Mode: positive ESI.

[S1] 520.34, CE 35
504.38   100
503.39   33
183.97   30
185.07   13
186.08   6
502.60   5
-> Ion formula probably C26H51NO7P+. The call may need more than this one scan. Observed at 5031 s.

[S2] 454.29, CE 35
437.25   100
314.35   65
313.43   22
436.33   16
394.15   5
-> Ion formula probably C21H45NO7P+. The call may need more than this one scan. Observed at 5035 s.

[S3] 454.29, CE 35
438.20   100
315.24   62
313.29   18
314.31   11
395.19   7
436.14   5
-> Ion formula probably C21H45NO7P+. The call may need more than this one scan. Observed at 5047 s.

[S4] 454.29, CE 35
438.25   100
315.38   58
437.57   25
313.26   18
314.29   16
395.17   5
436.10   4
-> Ion formula probably C21H45NO7P+. The call may need more than this one scan. Observed at 5051 s.

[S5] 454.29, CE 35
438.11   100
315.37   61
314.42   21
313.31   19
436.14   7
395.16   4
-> Ion formula probably C21H45NO7P+. The call may need more than this one scan. Observed at 5053 s.

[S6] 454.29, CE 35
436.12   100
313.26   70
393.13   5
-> Ion formula probably C21H45NO7P+. The call may need more than this one scan. Observed at 5060 s.

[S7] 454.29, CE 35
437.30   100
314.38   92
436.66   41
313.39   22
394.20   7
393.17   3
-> Ion formula probably C21H45NO7P+. The call may need more than this one scan. Observed at 5060 s.

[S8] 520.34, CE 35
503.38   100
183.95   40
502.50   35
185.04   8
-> Ion formula probably C26H51NO7P+. The call may need more than this one scan. Observed at 5061 s.

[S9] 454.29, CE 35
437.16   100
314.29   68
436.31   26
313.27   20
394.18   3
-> Ion formula probably C21H45NO7P+. The call may need more than this one scan. Observed at 5065 s.

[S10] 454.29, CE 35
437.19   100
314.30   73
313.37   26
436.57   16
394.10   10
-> Ion formula probably C21H45NO7P+. The call may need more than this one scan. Observed at 5070 s.

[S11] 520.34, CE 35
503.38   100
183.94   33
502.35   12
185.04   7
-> Ion formula probably C26H51NO7P+. The call may need more than this one scan. Observed at 5071 s.

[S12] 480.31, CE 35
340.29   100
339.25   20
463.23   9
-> Ion formula probably C23H47NO7P+. The call may need more than this one scan. Estimated probability 0.81. Observed at 5076 s.

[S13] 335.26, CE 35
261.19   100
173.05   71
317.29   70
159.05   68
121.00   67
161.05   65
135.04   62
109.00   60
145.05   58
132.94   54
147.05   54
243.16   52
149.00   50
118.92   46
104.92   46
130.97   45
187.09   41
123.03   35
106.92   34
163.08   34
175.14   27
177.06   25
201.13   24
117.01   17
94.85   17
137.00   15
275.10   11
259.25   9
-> Ion formula probably C21H35O3+. The call may need more than this one scan. Observed at 5076 s.

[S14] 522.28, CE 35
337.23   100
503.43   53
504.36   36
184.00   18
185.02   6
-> Tentatively the lipid LPS 18:2 (C24H44NO9P, [M+H]+). The call may need more than this one scan. Estimated probability 0.54. Observed at 5076 s.

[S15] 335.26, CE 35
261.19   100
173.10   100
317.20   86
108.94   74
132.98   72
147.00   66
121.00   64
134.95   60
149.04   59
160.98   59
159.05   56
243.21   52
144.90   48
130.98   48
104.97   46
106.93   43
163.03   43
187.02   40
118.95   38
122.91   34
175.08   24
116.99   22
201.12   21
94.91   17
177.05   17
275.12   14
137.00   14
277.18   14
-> Ion formula probably C21H35O3+. The call may need more than this one scan. Observed at 5081 s.

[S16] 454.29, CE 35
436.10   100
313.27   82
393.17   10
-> Ion formula probably C21H45NO7P+. The call may need more than this one scan. Observed at 5084 s.

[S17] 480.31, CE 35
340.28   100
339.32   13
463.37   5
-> Ion formula probably C23H47NO7P+. The call may need more than this one scan. Estimated probability 0.82. Observed at 5085 s.

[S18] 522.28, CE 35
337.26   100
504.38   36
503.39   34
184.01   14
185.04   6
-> Ion formula probably C24H45NO9P+. The call may need more than this one scan. Estimated probability 0.80. Observed at 5085 s.

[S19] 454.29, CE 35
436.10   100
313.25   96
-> Ion formula probably C21H45NO7P+. The call may need more than this one scan. Observed at 5089 s.

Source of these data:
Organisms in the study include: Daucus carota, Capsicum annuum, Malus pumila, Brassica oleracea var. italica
Instrument: LTQ-FT (Thermo Fisher Scientific)
Run details: isolate: KDRI2022_SE62_KP002; tissue: stalk and floret; organism: Brassica oleracea var. italica
Dataset: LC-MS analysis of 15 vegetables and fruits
